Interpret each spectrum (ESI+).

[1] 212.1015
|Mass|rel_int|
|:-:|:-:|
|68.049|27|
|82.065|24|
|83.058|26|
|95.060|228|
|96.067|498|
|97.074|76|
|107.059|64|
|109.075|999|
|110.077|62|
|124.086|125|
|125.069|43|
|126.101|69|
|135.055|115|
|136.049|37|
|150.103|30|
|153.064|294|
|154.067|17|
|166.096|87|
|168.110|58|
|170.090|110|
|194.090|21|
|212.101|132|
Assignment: [M+H]+ of C9H13N3O3, probably N-Acetyl-3-methylhistidine, CC(=O)NC(Cc1cncn1C)C(=O)O. Class: Carboxylic acids and derivatives. RT = 0.2 min.
Peak assignments: m/z 212.101 C9H14N3O3+ (precursor); m/z 170.090 C7H12N3O2+ (C2H2O lost); m/z 166.096 C8H12N3O+ (CH2O2 lost); m/z 153.064 C7H9N2O2+ (*C(Cc1cncn1C)C(=O)O); m/z 135.055 C7H7N2O+ (C2H7NO2 lost); m/z 126.101 C6H12N3+ (C3H2O3 lost); m/z 125.069 C6H9N2O+ (C3H5NO2 lost); m/z 124.086 C6H10N3+ (C3H4O3 lost); m/z 109.075 C6H9N2+; m/z 107.059 C6H7N2+; m/z 95.060 C5H7N2+ (*Cc1cncn1C)
Chance of each structure for C9H13N3O3 [M+H]+: N-Acetyl-3-methylhistidine, CC(=O)NC(Cc1cncn1C)C(=O)O, p=0.78; N-Acetyl-1-methyl-histidine, CC(=O)NC(Cc1cn(C)cn1)C(=O)O, p=0.03; something else, p=0.19

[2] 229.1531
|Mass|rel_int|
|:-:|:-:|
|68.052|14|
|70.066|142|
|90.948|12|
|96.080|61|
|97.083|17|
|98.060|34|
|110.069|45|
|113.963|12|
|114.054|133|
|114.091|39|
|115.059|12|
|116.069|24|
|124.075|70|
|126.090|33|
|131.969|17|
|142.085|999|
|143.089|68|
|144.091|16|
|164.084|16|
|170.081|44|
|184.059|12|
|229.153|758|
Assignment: Tentatively Tmap, CC(C(=O)N1CCCC1C(=O)[O-])[N+](C)(C)C (C11H21N2O3, [M]+). RT = 0.3 min.
Peak assignments: m/z 229.153 C11H21N2O3+ (precursor); m/z 142.085 C7H12NO2+ (C4H9NO lost); m/z 124.075 C7H10NO+; m/z 114.054 C5H8NO2+; m/z 96.080 C6H10N+
Chance of each structure: Tmap, CC(C(=O)N1CCCC1C(=O)[O-])[N+](C)(C)C as [M]+, p=0.68; C[N+](C)(C)CCC(=O)N1CCCC1C(=O)O as [M]+ (in silico), p=0.03; something else, p=0.29

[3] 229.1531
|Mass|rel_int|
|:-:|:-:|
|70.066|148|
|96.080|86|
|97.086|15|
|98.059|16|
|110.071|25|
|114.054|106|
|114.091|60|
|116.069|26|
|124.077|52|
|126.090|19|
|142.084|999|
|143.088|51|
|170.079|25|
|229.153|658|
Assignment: Tentatively Tmap, CC(C(=O)N1CCCC1C(=O)[O-])[N+](C)(C)C (C11H21N2O3, [M]+). RT = 0.4 min.
Peak assignments: m/z 229.153 C11H21N2O3+ (precursor); m/z 142.084 C7H12NO2+ (C4H9NO lost); m/z 114.091 C6H12NO+; m/z 114.054 C5H8NO2+; m/z 96.080 C6H10N+
Chance of each structure: Tmap, CC(C(=O)N1CCCC1C(=O)[O-])[N+](C)(C)C as [M]+, p=0.69; C[N+](C)(C)CCC(=O)N1CCCC1C(=O)O as [M]+ (in silico), p=0.03; something else, p=0.28

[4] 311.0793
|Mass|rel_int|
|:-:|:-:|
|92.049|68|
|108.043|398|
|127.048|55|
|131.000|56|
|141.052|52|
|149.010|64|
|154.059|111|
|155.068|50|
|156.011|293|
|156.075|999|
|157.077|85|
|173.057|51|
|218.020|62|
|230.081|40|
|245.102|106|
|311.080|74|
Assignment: [M+H]+ of C12H14N4O4S, probably Sulfadimethoxine, COc1cc(NS(=O)(=O)c2ccc(N)cc2)nc(OC)n1. Class: Benzene and substituted derivatives. RT = 4.4 min.
Peak assignments: m/z 311.080 C12H15N4O4S+ (precursor); m/z 245.102 C12H13N4O2+ (H2O2S lost); m/z 156.075 C6H10N3O2+ (*Nc1cc(OC)nc(OC)n1); m/z 156.011 C6H6NO2S+ (*S(=O)(=O)c1ccc(N)cc1); m/z 155.068 C8H11O3+; m/z 154.059 C6H8N3O2+ (*Nc1cc(OC)nc(OC)n1); m/z 108.043 C6H6NO+; m/z 92.049 C6H6N+ (*c1ccc(N)cc1)
Chance of each structure for C12H14N4O4S [M+H]+: Sulfadimethoxine, COc1cc(NS(=O)(=O)c2ccc(N)cc2)nc(OC)n1, p=0.78; sulphamoprine, COc1cc(OC)nc(NS(=O)(=O)c2ccc(N)cc2)n1, p=0.09; Sulfadoxine, COc1ncnc(NS(=O)(=O)c2ccc(N)cc2)c1OC, p=0.05; something else, p=0.08

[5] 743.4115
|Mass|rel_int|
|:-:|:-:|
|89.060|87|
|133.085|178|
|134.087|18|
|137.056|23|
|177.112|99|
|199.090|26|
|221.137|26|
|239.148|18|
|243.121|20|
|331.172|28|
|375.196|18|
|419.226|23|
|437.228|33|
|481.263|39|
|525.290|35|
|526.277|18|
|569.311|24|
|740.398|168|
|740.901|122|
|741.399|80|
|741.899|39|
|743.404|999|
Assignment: Small ions: 89.060 C4H9O2+. Possible markers: 89.060 (polyethylene glycol unit). No confident formula. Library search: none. RT = 4.5 min

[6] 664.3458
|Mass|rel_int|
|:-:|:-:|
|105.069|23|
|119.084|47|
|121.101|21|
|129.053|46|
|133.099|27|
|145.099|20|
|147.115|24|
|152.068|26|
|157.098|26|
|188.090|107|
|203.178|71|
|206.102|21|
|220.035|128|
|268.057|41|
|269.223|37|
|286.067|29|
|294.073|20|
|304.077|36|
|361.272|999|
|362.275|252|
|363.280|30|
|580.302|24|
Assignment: Likely formula C31H54NO12P ([M+H]+, ion C31H55NO12P+). RT = 6.6 min.
Peak assignments: m/z 361.272 C23H37O3+; m/z 220.035 C7H11NO5P+; m/z 203.178 C15H23+; m/z 188.090 C8H14NO4+; m/z 129.053 C6H9O3+; m/z 119.084 C9H11+
Chance of each structure for C31H54NO12P [M+H]+: CCCCCC=CCC=CCC=CCC=CCCCC(=O)OC(CO)COP(=O)(O)OCCNCC1(O)OCC(O)C(O)C1O (in silico), p=0.15; CCCCCC=CCC=CCC=CCC=CCCCC(=O)OCC(O)COP(=O)(O)OCCNCC1(O)OCC(O)C(O)C1O (in silico), p=0.06; something else, p=0.79

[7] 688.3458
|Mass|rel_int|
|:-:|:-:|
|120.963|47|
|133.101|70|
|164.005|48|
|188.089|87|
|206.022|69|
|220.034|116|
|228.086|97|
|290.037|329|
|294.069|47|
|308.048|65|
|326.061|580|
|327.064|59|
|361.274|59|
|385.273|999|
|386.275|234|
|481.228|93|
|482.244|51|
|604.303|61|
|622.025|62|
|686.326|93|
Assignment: Likely formula C33H54NO12P ([M+H]+, ion C33H55NO12P+). This scan alone may not settle the call. RT = 6.6 min.
Peak assignments: m/z 481.228 C25H38O7P+; m/z 326.061 C10H17NO9P+; m/z 228.086 C10H14NO5+; m/z 220.034 C7H11NO5P+; m/z 133.101 C10H13+
Chance of each structure for C33H54NO12P [M+H]+: CCC=CCC=CCC=CCC=CCC=CCC=CCCC(=O)OC(CO)COP(=O)(O)OCCNCC1(O)OCC(O)C(O)C1O, p=0.27; CCC=CCC=CCC=CCC=CCC=CCC=CCCC(=O)OCC(O)COP(=O)(O)OCCNCC1(O)OCC(O)C(O)C1O, p=0.24; something else, p=0.49

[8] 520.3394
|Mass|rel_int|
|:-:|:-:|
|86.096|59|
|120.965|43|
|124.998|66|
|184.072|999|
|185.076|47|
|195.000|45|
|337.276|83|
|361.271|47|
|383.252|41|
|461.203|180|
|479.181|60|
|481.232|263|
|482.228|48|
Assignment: Tentatively the lipid LPC 18:2 (C26H50NO7P, [M+H]+). RT = 6.8 min.
Peak assignments: m/z 383.252 C18H40O6P+; m/z 361.271 C23H37O3+; m/z 184.072 C5H15NO4P+; m/z 124.998 C2H6O4P+; m/z 86.096 C5H12N+

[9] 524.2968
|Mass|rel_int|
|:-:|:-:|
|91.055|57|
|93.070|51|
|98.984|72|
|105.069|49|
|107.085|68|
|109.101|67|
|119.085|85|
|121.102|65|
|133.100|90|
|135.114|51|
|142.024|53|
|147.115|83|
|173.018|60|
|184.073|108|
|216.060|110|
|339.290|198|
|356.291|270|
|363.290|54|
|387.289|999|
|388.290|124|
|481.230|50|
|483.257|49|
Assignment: Likely formula C24H46NO9P ([M+H]+, ion C24H47NO9P+). Class: Glycerophospholipids. This scan alone may not settle the call. RT = 6.9 min.
Peak assignments: m/z 142.024 C2H9NO4P+; m/z 133.100 C10H13+; m/z 119.085 C9H11+; m/z 109.101 C8H13+; m/z 107.085 C8H11+; m/z 105.069 C8H9+; m/z 98.984 H4O4P+; m/z 93.070 C7H9+

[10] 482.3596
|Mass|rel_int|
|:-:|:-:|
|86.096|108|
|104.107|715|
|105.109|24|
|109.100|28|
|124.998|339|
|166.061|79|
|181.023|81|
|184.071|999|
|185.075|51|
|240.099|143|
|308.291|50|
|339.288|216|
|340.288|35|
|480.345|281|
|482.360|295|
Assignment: Probably LPC O-16:0, C24H52NO6P, as [M+H]+. RT = 7.2 min.
Peak assignments: m/z 482.360 C24H53NO6P+ (precursor); m/z 339.288 C21H39O3+; m/z 184.071 C5H15NO4P+; m/z 166.061 C5H13NO3P+; m/z 124.998 C2H6O4P+; m/z 104.107 C5H14NO+; m/z 86.096 C5H12N+

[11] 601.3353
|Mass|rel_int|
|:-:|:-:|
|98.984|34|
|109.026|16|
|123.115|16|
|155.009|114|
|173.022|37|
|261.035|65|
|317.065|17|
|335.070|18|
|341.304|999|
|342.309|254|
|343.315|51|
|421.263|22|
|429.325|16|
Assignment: Probably LPI 18:0, C27H53O12P, as [M+H]+. RT = 7.4 min.
Peak assignments: m/z 341.304 C21H41O3+; m/z 261.035 C6H14O9P+; m/z 155.009 C3H8O5P+

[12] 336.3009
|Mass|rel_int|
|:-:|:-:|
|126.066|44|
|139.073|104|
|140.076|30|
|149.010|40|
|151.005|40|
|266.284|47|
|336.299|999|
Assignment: Ion formula probably C20H38N3O+. This scan alone may not settle the call. RT = 7.8 min.
Peak assignments: m/z 336.299 C20H38N3O+ (precursor); m/z 266.284 C18H36N+ (C2H2N2O lost); m/z 139.073 C6H9N3O+•; m/z 126.066 C5H8N3O+

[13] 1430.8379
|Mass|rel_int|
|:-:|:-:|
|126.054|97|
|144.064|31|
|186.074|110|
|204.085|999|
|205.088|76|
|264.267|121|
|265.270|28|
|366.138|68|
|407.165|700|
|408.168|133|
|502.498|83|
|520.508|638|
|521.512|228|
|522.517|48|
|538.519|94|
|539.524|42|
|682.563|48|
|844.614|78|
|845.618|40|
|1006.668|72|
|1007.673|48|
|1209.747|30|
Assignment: Tentatively i-Forssman d18:1/16:0, CCCCCCCCCCCCCC=CC(O)C(COC1OC(CO)C(OC2OC(CO)C(O)C(OC3OC(CO)C(O)C(OC4OC(CO)C(O)C(OC5OC(CO)C(O)C(O)C5NC(C)=O)C4NC(C)=O)C3O)C2O)C(O)C1O)NC(=O)CCCCCCCCCCCCCCC or a related isomer (C68H123N3O28, [M+H]+). Class: Sphingolipids. RT = 9.3 min.
Peak assignments: m/z 1006.668 C51H96N3O16+; m/z 366.138 C14H24NO10+; m/z 264.267 C18H34N+; m/z 204.085 C8H14NO5+; m/z 186.074 C8H12NO4+; m/z 126.054 C6H8NO2+
Chance of each structure for C68H123N3O28 [M+H]+: Forssman d18:1/16:0, CCCCCCCCCCCCCC=CC(O)C(COC1OC(CO)C(OC2OC(CO)C(OC3OC(CO)C(O)C(OC4OC(CO)C(O)C(OC5OC(CO)C(O)C(O)C5NC(C)=O)C4NC(C)=O)C3O)C(O)C2O)C(O)C1O)NC(=O)CCCCCCCCCCCCCCC, p=0.19; i-Forssman d18:1/16:0, CCCCCCCCCCCCCC=CC(O)C(COC1OC(CO)C(OC2OC(CO)C(O)C(OC3OC(CO)C(O)C(OC4OC(CO)C(O)C(OC5OC(CO)C(O)C(O)C5NC(C)=O)C4NC(C)=O)C3O)C2O)C(O)C1O)NC(=O)CCCCCCCCCCCCCCC, p=0.17; CCCCCCCCCCCCCC=CC(O)C(COC1OC(CO)C(OC2OC(CO)C(OC3OC(CO)C(O)C(OC4OC(COC5OC(CO)C(O)C(O)C5NC(C)=O)C(O)C(O)C4NC(C)=O)C3O)C(O)C2O)C(O)C1O)NC(=O)CCCCCCCCCCCCCCC, p=0.04; something else, p=0.60

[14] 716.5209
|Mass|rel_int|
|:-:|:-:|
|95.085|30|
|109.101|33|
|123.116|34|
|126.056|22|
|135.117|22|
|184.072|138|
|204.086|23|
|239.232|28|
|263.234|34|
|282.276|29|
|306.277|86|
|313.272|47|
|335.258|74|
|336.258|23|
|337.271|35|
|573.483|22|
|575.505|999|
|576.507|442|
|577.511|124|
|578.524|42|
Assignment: Composition C39H75NO8P+; not identified further. RT = 9.7 min

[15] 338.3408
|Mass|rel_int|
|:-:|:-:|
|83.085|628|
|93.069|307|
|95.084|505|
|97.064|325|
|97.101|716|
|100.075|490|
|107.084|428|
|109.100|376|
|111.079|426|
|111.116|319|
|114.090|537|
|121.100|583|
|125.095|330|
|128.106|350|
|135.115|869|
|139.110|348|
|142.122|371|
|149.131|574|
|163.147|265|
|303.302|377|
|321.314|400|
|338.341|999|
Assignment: Likely formula C22H43NO ([M+H]+, ion C22H44NO+). Class: Fatty Acyls. RT = 9.7 min.
Peak assignments: m/z 338.341 C22H44NO+ (precursor); m/z 321.314 C22H41O+ (NH3 lost); m/z 303.302 C22H39+ (H2O + NH3 lost); m/z 163.147 C12H19+; m/z 149.131 C11H17+; m/z 142.122 C8H16NO+; m/z 139.110 C9H15O+; m/z 135.115 C10H15+; m/z 128.106 C7H14NO+; m/z 125.095 C8H13O+; m/z 121.100 C9H13+; m/z 114.090 C6H12NO+; m/z 111.116 C8H15+; m/z 111.079 C7H11O+; m/z 109.100 C8H13+; m/z 107.084 C8H11+; m/z 100.075 C5H10NO+; m/z 97.101 C7H13+; m/z 97.064 C6H9O+; m/z 95.084 C7H11+; m/z 93.069 C7H9+; m/z 83.085 C6H11+

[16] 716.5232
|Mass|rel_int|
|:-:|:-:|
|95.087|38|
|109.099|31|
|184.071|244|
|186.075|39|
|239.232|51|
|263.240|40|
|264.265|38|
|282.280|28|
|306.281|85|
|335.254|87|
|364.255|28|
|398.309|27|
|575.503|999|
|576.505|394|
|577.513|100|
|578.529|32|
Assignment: Composition C39H75NO8P+; not identified further. This scan alone may not settle the call. RT = 9.8 min

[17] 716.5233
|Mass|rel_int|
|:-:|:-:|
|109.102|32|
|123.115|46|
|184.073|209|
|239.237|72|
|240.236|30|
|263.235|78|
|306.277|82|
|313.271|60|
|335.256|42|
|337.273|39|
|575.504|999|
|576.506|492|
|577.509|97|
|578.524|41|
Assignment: Composition C39H75NO8P+; not identified further. RT = 9.8 min

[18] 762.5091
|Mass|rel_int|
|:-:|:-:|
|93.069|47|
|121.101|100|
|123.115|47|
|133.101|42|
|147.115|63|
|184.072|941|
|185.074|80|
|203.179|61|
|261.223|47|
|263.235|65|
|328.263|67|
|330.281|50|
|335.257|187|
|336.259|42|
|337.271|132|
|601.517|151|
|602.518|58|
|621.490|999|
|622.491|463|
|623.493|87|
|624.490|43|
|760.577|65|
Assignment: Composition C43H73NO8P+; not identified further. Class: Glycerophospholipids. RT = 10.1 min.
Peak assignments: m/z 337.271 C21H37O3+; m/z 335.257 C21H35O3+; m/z 328.263 C22H34NO+; m/z 263.235 C18H31O+; m/z 184.072 C5H15NO4P+; m/z 147.115 C11H15+; m/z 133.101 C10H13+; m/z 123.115 C9H15+; m/z 121.101 C9H13+; m/z 93.069 C7H9+

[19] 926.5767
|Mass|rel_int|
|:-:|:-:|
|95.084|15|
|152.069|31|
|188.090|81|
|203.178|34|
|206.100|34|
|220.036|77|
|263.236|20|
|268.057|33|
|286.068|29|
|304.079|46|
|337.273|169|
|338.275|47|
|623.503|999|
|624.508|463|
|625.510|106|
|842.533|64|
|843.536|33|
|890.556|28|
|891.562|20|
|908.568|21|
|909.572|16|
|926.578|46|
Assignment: Tentatively CCC=CCC=CCC=CCC=CCC=CCC=CCCC(=O)OC(COC(=O)CCCCCCCCCCCCCCC)COP(=O)(O)OCCNCC1(O)OCC(O)C(O)C1O or a related isomer (C49H84NO13P, [M+H]+). Class: Glycerophospholipids. RT = 10.1 min.
Peak assignments: m/z 926.578 C49H85NO13P+ (precursor); m/z 623.503 C34H71O9+; m/z 337.273 C21H37O3+; m/z 304.079 C15H14NO6+; m/z 220.036 C7H11NO5P+; m/z 188.090 C8H14NO4+
Chance of each structure for C49H84NO13P [M+H]+: CCC=CCC=CCC=CCC=CCC=CCC=CCCC(=O)OC(COC(=O)CCCCCCCCCCCCCCC)COP(=O)(O)OCCNCC1(O)OCC(O)C(O)C1O, p=0.56; something else, p=0.44

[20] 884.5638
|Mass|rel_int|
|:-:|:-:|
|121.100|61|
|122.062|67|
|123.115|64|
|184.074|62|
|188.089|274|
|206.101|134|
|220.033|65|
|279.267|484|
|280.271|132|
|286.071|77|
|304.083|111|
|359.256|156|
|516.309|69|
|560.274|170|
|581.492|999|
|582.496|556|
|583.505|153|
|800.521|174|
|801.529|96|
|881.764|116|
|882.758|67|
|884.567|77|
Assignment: Likely formula C47H82NO12P ([M+H]+, ion C47H83NO12P+). RT = 10.3 min.
Peak assignments: m/z 884.567 C47H83NO12P+ (precursor); m/z 583.505 C39H67O3+; m/z 582.496 C35H69NO3P+; m/z 359.256 C23H35O3+; m/z 304.083 C16H17O4P+•; m/z 279.267 C19H35O+; m/z 206.101 C8H16NO5+; m/z 184.074 C12H10NO+; m/z 123.115 C9H15+; m/z 121.100 C9H13+
Chance of each structure for C47H82NO12P [M+H]+: CCC=CCC=CCC=CCC=CCC=CCCCC(=O)OC(COC=CCCCCCCCCCCCCCC)COP(=O)(O)OCCNCC1(O)OCC(O)C(O)C1O (in silico), p=0.17; something else, p=0.83

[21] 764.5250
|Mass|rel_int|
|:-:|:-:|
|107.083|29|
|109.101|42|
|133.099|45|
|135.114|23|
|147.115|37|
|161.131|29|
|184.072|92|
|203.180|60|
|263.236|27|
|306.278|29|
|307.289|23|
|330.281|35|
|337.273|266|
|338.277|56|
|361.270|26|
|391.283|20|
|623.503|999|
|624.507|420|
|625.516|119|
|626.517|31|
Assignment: Composition C43H75NO8P+; not identified further. RT = 10.7 min

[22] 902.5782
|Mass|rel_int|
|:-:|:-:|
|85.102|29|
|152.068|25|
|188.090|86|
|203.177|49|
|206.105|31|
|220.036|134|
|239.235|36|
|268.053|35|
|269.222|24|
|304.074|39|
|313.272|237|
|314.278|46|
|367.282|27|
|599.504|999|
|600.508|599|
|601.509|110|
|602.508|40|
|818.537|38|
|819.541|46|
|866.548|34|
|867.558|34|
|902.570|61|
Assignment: Likely formula C47H84NO13P ([M+H]+, ion C47H85NO13P+). RT = 10.7 min

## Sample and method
Source given for the study: food metagenome
MS platform: maXis
Material: Turkey_NFS
Extract: ethanol-water (19:1)
Setting: solid material, frozen
Method: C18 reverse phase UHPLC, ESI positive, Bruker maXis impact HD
Dataset: GFOP - Food - Beverage - Data set 1
Repository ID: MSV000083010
